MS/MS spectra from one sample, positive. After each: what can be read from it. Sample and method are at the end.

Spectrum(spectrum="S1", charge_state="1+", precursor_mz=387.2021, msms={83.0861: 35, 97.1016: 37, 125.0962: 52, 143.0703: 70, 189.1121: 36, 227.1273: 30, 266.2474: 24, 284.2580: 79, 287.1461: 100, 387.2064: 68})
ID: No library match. No formula scored well. By mass alone: 143.0703 C7H11O3+, 125.0962 C8H13O+, 97.1016 C7H13+, 83.0861 C6H11+. Retention 218 s.

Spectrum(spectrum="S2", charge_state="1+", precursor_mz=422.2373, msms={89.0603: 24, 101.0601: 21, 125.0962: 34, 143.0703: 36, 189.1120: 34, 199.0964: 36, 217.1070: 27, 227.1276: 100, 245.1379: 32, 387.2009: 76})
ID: Ion formula probably C19H36NO9+. Retention 217 s.
Assigned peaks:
387.2009 = C19H31O8+ (loss of H2O + NH3)
245.1379 = C12H21O5+ (loss of C7H15NO4)
227.1276 = C12H19O4+ (loss of C7H17NO5)
217.1070 = C10H17O5+
199.0964 = C10H15O4+
189.1120 = C9H17O4+
143.0703 = C7H11O3+
125.0962 = C8H13O+
101.0601 = C5H9O2+
89.0603 = C4H9O2+

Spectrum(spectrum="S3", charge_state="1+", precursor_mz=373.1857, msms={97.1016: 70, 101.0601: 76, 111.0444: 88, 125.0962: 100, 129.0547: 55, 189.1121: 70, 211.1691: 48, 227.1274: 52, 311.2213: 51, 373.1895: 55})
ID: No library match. No formula scored well. Losses from the precursor: C6H10O4 to 227.1274. By mass alone: 129.0547 C6H9O3+, 125.0962 C8H13O+, 111.0444 C6H7O2+, 101.0601 C5H9O2+, 97.1016 C7H13+. Retention 205 s.

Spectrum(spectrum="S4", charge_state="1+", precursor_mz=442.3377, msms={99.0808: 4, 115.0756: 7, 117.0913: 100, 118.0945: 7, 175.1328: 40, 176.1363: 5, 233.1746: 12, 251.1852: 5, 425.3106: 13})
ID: [M+NH4]+ of C21H44O8, probably PPG (7), CC(O)COC(C)COC(C)COC(C)COC(C)COC(C)COC(C)CO. Retention 214 s.
Assigned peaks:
425.3106 = C21H45O8+ (loss of NH3)
251.1852 = C12H27O5+ (loss of C9H21NO3)
233.1746 = C12H25O4+
175.1328 = C9H19O3+
117.0913 = C6H13O2+
115.0756 = C6H11O2+
99.0808 = C6H11O+
Possible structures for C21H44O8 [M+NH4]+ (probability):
PPG (7), CC(O)COC(C)COC(C)COC(C)COC(C)COC(C)COC(C)CO 76%
CC(O)COCC(C)OCC(C)OCC(C)OCC(C)OCC(C)OCC(C)O 4%
other 20%

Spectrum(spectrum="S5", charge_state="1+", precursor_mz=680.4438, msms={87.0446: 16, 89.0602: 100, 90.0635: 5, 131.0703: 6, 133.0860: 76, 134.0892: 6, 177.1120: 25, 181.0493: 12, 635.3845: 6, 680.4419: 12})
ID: C30H66NO15+; most likely C30H62O15 as [M+NH4]+. No structure assigned. Class: Organooxygen compounds. Retention 153 s.
Assigned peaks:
680.4419 = C30H66NO15+ precursor
635.3845 = C28H59O15+ (loss of C2H7N)
181.0493 = C9H9O4+
131.0703 = C6H11O3+
89.0602 = C4H9O2+
87.0446 = C4H7O2+
Possible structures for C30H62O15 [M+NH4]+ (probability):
CCOCCOCCOCCOCCOCCOCCOCCOCCOCCOCCOCCOCCOCCOCCO 43%
OCCOCCOCCOCCOCCOCCOCCCCOCCOCCOCCOCCOCCOCCOCCO 17%
other 40%

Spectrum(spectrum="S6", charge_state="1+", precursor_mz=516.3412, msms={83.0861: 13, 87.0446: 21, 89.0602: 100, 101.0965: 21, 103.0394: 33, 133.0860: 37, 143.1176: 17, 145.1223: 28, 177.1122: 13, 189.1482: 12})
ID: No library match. No formula scored well. By mass alone: 145.1223 C8H17O2+, 103.0394 C4H7O3+, 101.0965 C6H13O+, 89.0602 C4H9O2+, 87.0446 C4H7O2+, 83.0861 C6H11+. Retention 220 s.

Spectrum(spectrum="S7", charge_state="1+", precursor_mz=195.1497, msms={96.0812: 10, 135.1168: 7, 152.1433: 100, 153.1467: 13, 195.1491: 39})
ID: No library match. Ranked ion formulas (unconfirmed): C11H19N2O+, score 0.81. Top candidate: [M+H]+ of C11H18N2O. If C11H19N2O+: assigned ions: 152.1433 C10H18N+, 135.1168 C10H15+, 96.0812 C6H10N+. Losses from the precursor: HNCO to 152.1433. Retention 172 s.

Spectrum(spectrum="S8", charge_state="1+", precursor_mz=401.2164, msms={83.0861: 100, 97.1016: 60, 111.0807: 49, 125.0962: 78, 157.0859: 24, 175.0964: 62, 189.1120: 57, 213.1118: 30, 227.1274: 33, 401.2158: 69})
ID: Ion formula probably C20H33O8+. Retention 226 s.
Assigned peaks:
401.2158 = C20H33O8+ precursor
227.1274 = C12H19O4+ (loss of C8H14O4)
213.1118 = C11H17O4+ (loss of C9H16O4)
189.1120 = C9H17O4+
175.0964 = C8H15O4+
157.0859 = C8H13O3+
125.0962 = C8H13O+
111.0807 = C7H11O+
97.1016 = C7H13+
83.0861 = C6H11+

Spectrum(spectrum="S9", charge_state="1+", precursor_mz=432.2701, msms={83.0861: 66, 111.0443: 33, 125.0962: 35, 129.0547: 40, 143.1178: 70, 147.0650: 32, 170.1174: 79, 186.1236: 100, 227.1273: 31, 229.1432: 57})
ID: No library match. Ranked ion formulas (unconfirmed): C20H38N3O7+, score 0.37. By mass alone: 129.0547 C6H9O3+, 125.0962 C8H13O+, 111.0443 C6H7O2+, 83.0861 C6H11+. Retention 216 s.

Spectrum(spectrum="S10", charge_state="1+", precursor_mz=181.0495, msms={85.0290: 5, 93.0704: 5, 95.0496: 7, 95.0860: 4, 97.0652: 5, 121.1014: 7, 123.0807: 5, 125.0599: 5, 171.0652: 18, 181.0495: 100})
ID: [M+H-H2O]+ of C9H10O5; best candidate, uncertain: Syringic acid, COc1cc(C(=O)O)cc(OC)c1O. Retention 158 s.

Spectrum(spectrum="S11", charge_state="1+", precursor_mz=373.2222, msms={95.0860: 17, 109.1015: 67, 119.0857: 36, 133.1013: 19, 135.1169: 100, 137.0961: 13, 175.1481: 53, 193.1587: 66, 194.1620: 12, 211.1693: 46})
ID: C19H33O7+; most likely C19H32O7 as [M+H]+. No structure assigned. Class: Fatty Acyls. Retention 156 s.
Assigned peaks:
211.1693 = C13H23O2+ (loss of C6H10O5)
193.1587 = C13H21O+ (loss of C6H12O6)
175.1481 = C13H19+ (loss of C6H14O7)
137.0961 = C9H13O+
135.1169 = C10H15+
119.0857 = C9H11+
109.1015 = C8H13+
95.0860 = C7H11+
Possible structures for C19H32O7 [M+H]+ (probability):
CC1=CC(=O)CC(C)(C)C1CCC(C)OC1OC(CO)C(O)C(O)C1O 12%
other 88%

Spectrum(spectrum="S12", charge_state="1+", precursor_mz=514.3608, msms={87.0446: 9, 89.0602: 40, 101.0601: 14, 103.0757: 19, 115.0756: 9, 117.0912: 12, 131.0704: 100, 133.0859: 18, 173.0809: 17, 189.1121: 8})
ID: Ion formula probably C24H52NO10+. This scan alone may not settle the call. Retention 244 s.
Assigned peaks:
189.1121 = C9H17O4+
173.0809 = C8H13O4+
131.0704 = C6H11O3+
117.0912 = C6H13O2+
115.0756 = C6H11O2+
103.0757 = C5H11O2+
101.0601 = C5H9O2+
89.0602 = C4H9O2+
87.0446 = C4H7O2+

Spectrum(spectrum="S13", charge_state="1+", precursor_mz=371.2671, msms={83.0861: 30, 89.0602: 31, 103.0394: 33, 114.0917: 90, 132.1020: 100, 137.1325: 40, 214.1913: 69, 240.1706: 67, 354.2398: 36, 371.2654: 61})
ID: Ion formula probably C18H35N4O4+. Retention 196 s.
Assigned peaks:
371.2654 = C18H35N4O4+ precursor
354.2398 = C18H32N3O4+ (loss of NH3)
240.1706 = C12H22N3O2+ (loss of C6H13NO2)
214.1913 = C11H24N3O+ (loss of C7H11NO3)
137.1325 = C10H17+
132.1020 = C6H14NO2+
114.0917 = C6H12NO+
103.0394 = C4H7O3+
83.0861 = C6H11+

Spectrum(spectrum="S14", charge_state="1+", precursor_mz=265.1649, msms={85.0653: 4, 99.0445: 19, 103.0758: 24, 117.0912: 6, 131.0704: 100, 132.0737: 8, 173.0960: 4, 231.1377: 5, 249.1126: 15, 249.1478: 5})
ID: Ion formula probably C12H25O6+. Retention 154 s.
Assigned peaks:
131.0704 = C6H11O3+ (loss of C6H14O3)
117.0912 = C6H13O2+ (loss of C6H12O4)
103.0758 = C5H11O2+ (loss of C7H14O4)
99.0445 = C5H7O2+ (loss of C7H18O4)
85.0653 = C5H9O+ (loss of C7H16O5)
Possible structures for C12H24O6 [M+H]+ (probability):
CC(O)COC(C)COC(C)COC(C)C(=O)O (in silico) 9%
2-[2-(2-hydroxypropoxy)propoxy]propyl 2-hydroxypropanoate, CC(O)COC(C)COC(C)COC(=O)C(C)O 7%
18-Crown-6, C1COCCOCCOCCOCCOCCO1 3%
other 81%

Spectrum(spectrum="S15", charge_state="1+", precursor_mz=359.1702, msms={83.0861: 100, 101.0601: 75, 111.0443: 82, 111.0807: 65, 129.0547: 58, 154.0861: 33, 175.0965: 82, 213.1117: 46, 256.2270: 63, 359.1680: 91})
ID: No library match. No formula scored well. Losses from the precursor: C6H10O4 to 213.1117. By mass alone: 129.0547 C6H9O3+, 111.0807 C7H11O+, 111.0443 C6H7O2+, 101.0601 C5H9O2+, 83.0861 C6H11+. Retention 187 s.

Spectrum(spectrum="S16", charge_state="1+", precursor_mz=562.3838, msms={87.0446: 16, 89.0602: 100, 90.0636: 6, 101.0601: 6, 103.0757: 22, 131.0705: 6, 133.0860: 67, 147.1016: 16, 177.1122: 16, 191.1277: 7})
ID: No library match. No formula scored well. By mass alone: 147.1016 C7H15O3+, 131.0705 C6H11O3+, 103.0757 C5H11O2+, 101.0601 C5H9O2+, 89.0602 C4H9O2+, 87.0446 C4H7O2+. Retention 174 s.

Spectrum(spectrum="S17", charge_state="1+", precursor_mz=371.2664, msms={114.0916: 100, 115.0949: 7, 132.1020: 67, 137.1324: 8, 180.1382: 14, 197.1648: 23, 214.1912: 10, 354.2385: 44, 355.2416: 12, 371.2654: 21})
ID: C18H35N4O4+; most likely C18H34N4O4 as [M+H]+. No structure assigned. Retention 190 s.
Assigned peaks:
371.2654 = C18H35N4O4+ precursor
354.2385 = C18H32N3O4+ (loss of NH3)
214.1912 = C11H24N3O+ (loss of C7H11NO3)
197.1648 = C11H21N2O+ (loss of C7H14N2O3)
180.1382 = C11H18NO+ (loss of C7H17N3O3)
137.1324 = C10H17+
132.1020 = C6H14NO2+
114.0916 = C6H12NO+

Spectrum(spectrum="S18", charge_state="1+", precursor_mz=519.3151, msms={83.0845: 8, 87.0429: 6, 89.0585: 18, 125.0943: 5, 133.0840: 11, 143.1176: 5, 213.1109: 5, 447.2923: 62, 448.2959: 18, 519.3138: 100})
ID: C24H48NaO10+; most likely C24H48O10 as [M+Na]+. No structure assigned. This scan alone may not settle the call. Retention 244 s.
Assigned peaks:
519.3138 = C24H48NaO10+ precursor
447.2923 = C21H44NaO8+ (loss of C3H4O2)
213.1109 = C9H18NaO4+
125.0943 = C6H14NaO+
Possible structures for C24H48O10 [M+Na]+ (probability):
CC(O)COC(C)COC(C)COC(C)COC(C)COC(C)COC(C)COCCC(=O)O 16%
CC(O)COC(C)COC(C)COC(C)COC(C)COC(C)COC(C)COC(C)C(=O)O (in silico) 3%
other 81%

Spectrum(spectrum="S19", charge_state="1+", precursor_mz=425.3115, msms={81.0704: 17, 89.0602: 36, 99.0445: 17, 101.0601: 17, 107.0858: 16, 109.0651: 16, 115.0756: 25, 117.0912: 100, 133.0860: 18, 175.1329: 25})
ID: [M+H]+ of C21H44O8; probably PPG (7), CC(O)COC(C)COC(C)COC(C)COC(C)COC(C)COC(C)CO or a near isomer. Retention 221 s.
Assigned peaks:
175.1329 = C9H19O3+
117.0912 = C6H13O2+
115.0756 = C6H11O2+
109.0651 = C7H9O+
107.0858 = C8H11+
101.0601 = C5H9O2+
99.0445 = C5H7O2+
89.0602 = C4H9O2+
81.0704 = C6H9+
Possible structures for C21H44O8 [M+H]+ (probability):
PPG (7), CC(O)COC(C)COC(C)COC(C)COC(C)COC(C)COC(C)CO 33%
OCCCOCCCOCCCOCCCOCCCOCCCOCCCO 5%
CC(O)COCC(C)OCC(C)OCC(C)OCC(C)OCC(C)OCC(C)O 4%
other 58%

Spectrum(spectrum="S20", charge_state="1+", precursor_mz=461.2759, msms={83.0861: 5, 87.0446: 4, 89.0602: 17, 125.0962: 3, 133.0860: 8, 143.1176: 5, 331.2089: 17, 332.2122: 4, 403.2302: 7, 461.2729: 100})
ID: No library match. No formula scored well. By mass alone: 125.0962 C8H13O+, 89.0602 C4H9O2+, 87.0446 C4H7O2+, 83.0861 C6H11+. Retention 211 s.

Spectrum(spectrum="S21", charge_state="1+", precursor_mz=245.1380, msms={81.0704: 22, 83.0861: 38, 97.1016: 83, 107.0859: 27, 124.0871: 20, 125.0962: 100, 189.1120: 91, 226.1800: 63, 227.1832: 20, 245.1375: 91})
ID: Ion formula probably C12H21O5+. Retention 229 s.
Assigned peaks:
245.1375 = C12H21O5+ precursor
189.1120 = C9H17O4+ (loss of C3H4O)
125.0962 = C8H13O+ (loss of C4H8O4)
107.0859 = C8H11+ (loss of C4H10O5)
97.1016 = C7H13+ (loss of C5H8O5)
83.0861 = C6H11+ (loss of C6H10O5)
81.0704 = C6H9+ (loss of C6H12O5)

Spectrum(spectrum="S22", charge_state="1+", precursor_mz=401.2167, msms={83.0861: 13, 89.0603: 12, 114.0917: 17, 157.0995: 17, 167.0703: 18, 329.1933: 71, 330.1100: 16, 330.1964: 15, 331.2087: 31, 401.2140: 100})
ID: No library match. No formula scored well. By mass alone: 114.0917 C6H12NO+, 89.0603 C4H9O2+, 83.0861 C6H11+. Retention 209 s.

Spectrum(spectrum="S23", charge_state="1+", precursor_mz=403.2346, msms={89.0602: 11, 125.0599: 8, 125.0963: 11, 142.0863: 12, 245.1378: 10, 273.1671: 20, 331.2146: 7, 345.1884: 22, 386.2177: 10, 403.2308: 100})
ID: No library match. No formula scored well. By mass alone: 142.0863 C7H12NO2+, 125.0963 C8H13O+, 125.0599 C7H9O2+, 89.0602 C4H9O2+. Retention 193 s.

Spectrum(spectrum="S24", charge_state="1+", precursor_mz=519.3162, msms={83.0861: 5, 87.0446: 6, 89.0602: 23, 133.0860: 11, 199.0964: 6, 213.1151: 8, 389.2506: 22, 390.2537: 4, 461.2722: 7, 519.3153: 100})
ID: Ion formula probably C24H48NaO10+. This scan alone may not settle the call. Retention 232 s.
Assigned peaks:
519.3153 = C24H48NaO10+ precursor
461.2722 = C21H42NaO9+ (loss of C3H6O)
389.2506 = C18H38NaO7+ (loss of C6H10O3)
199.0964 = C10H15O4+
89.0602 = C4H9O2+
87.0446 = C4H7O2+
83.0861 = C6H11+
Possible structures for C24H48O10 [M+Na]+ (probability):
CC(O)COC(C)COC(C)COC(C)COC(C)COC(C)COC(C)COCCC(=O)O 14%
other 86%

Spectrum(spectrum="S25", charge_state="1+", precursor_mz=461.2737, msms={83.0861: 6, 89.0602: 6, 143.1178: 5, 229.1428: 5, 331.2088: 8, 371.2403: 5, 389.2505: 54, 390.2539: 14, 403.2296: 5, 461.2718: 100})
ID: C21H42NaO9+; most likely C21H42O9 as [M+Na]+. No structure assigned. This scan alone may not settle the call. Retention 216 s.
Assigned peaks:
461.2718 = C21H42NaO9+ precursor
403.2296 = C18H36NaO8+ (loss of C3H6O)
389.2505 = C18H38NaO7+ (loss of C3H4O2)
371.2403 = C18H36NaO6+ (loss of C3H6O3)
331.2088 = C15H32NaO6+ (loss of C6H10O3)
89.0602 = C4H9O2+
83.0861 = C6H11+
Possible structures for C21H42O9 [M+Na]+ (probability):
CCCCCCOCCOCCOCCOCCOCCOCCOCCC(=O)O 28%
CC(O)COC(C)COC(C)COC(C)COC(C)COC(C)COCCC(=O)O 12%
other 60%

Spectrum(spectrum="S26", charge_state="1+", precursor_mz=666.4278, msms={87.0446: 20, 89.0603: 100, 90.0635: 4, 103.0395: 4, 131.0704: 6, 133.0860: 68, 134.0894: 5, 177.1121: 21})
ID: C29H64NO15+; most likely C29H60O15 as [M+NH4]+. No structure assigned. Retention 163 s.
Assigned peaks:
131.0704 = C6H11O3+
103.0395 = C4H7O3+
89.0603 = C4H9O2+
87.0446 = C4H7O2+
Possible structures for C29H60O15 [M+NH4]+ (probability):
COCCOCCOCCOCCOCCOCCOCCOCCOCCOCCOCCOCCOCCOCCO 16%
OCCOCCOCCOCCOCCOCCOCCCOCCOCCOCCOCCOCCOCCOCCO (in silico) 6%
other 78%

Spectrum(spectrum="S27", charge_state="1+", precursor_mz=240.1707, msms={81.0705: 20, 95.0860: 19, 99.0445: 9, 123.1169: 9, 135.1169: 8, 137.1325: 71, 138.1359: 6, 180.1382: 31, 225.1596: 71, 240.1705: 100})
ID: Ion formula probably C12H22N3O2+. Another ion of the same compound would help confirm this. Retention 154 s.
Assigned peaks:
240.1705 = C12H22N3O2+ precursor
180.1382 = C11H18NO+ (loss of CH4N2O)
137.1325 = C10H17+ (loss of C2H5N3O2)
135.1169 = C10H15+ (loss of C2H7N3O2)
123.1169 = C9H15+ (loss of C3H7N3O2)
99.0445 = C5H7O2+ (loss of C7H15N3)
95.0860 = C7H11+ (loss of C5H11N3O2)
81.0705 = C6H9+ (loss of C6H13N3O2)

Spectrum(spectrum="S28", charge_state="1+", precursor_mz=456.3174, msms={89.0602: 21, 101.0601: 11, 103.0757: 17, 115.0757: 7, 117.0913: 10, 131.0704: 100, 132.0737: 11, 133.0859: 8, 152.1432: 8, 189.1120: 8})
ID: C21H46NO9+; most likely C21H42O9 as [M+NH4]+. No structure assigned. This scan alone may not settle the call. Retention 225 s.
Assigned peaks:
189.1120 = C9H17O4+
152.1432 = C10H18N+
131.0704 = C6H11O3+
117.0913 = C6H13O2+
115.0757 = C6H11O2+
103.0757 = C5H11O2+
101.0601 = C5H9O2+
89.0602 = C4H9O2+
Possible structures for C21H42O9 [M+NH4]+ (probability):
CC(O)COC(C)COC(C)COC(C)COC(C)COC(C)COC(C)C(=O)O (in silico) 15%
CC(O)COC(C)COC(C)COC(C)COC(C)COC(C)COCCC(=O)O 6%
other 79%

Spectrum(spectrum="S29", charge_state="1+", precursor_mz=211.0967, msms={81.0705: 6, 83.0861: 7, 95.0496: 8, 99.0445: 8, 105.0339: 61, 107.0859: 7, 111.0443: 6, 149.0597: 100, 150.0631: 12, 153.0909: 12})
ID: [M+H]+ of C11H14O4, probably 2-(2-Hydroxyethoxy)ethyl benzoate, O=C(OCCOCCO)c1ccccc1. Class: Benzene and substituted derivatives. Retention 182 s.
Assigned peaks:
153.0909 = C9H13O2+ (loss of C2H2O2)
149.0597 = C9H9O2+ (loss of C2H6O2)
111.0443 = C6H7O2+ (loss of C5H8O2)
107.0859 = C8H11+ (loss of C3H4O4)
105.0339 = C7H5O+ benzoyl
99.0445 = C5H7O2+ (loss of C6H8O2)
95.0496 = C6H7O+ (loss of C5H8O3)
83.0861 = C6H11+ (loss of C5H4O4)
81.0705 = C6H9+ (loss of C5H6O4)
Possible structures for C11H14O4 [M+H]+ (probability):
2-(2-Hydroxyethoxy)ethyl benzoate, O=C(OCCOCCO)c1ccccc1 70%
other 30%

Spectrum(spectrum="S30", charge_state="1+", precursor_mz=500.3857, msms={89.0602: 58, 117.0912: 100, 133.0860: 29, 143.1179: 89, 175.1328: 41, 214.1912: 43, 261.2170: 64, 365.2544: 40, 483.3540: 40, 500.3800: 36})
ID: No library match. No formula scored well. By mass alone: 143.1179 C7H15N2O+, 117.0912 C6H13O2+, 89.0602 C4H9O2+. Retention 230 s.

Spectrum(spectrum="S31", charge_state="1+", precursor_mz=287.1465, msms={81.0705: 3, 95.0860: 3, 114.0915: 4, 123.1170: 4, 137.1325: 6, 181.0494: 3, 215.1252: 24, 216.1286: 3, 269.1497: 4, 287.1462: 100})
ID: C12H24NaO6+; most likely C12H24O6 as [M+Na]+. No structure assigned. This scan alone may not settle the call. Retention 155 s.
Assigned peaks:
287.1462 = C12H24NaO6+ precursor
215.1252 = C9H20NaO4+ (loss of C3H4O2)
137.1325 = C10H17+ (loss of C2H7NaO6)
123.1170 = C9H15+ (loss of C3H9NaO6)
95.0860 = C7H11+ (loss of C5H13NaO6)
81.0705 = C6H9+
Possible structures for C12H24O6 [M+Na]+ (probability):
3-[2-[2-(2-propoxyethoxy)ethoxy]ethoxy]propanoic acid, CCCOCCOCCOCCOCCC(=O)O 12%
other 88%

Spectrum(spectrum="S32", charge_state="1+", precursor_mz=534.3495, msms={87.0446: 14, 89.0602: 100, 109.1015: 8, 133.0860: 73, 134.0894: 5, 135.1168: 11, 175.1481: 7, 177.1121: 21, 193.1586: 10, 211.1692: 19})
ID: C23H52NO12+; most likely C23H48O12 as [M+NH4]+. No structure assigned. Class: Organooxygen compounds. Retention 151 s.
Assigned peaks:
211.1692 = C13H23O2+
193.1586 = C13H21O+
175.1481 = C13H19+
135.1168 = C10H15+
109.1015 = C8H13+
89.0602 = C4H9O2+
87.0446 = C4H7O2+
Possible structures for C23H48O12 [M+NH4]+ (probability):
COCCOCCOCCOCCOCCOCCOCCOCCOCCOCCOCCO 13%
CC(O)COCCOCCOCCOCCOCCOCCOCCOCCOCCOCCO 4%
other 83%

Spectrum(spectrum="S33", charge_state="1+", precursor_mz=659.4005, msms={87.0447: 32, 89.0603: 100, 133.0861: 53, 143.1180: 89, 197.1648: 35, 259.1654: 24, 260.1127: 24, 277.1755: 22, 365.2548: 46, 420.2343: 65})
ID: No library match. Ranked ion formulas (unconfirmed): C35H55N4O8+, score 0.21. By mass alone: 143.1180 C7H15N2O+, 89.0603 C4H9O2+, 87.0447 C4H7O2+. Retention 208 s.

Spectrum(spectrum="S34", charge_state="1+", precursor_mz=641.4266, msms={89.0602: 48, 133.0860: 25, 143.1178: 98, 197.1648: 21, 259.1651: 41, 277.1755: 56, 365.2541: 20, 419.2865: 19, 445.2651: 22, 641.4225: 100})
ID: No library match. No formula scored well. By mass alone: 143.1178 C7H15N2O+, 89.0602 C4H9O2+. Retention 235 s.

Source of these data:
Species: Homo sapiens
Acquired on: Q Exactive
Study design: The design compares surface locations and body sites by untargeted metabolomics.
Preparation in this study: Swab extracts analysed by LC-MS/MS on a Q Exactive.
Material: skin swab
Area: left
Dataset: MS Human habitat Group 3
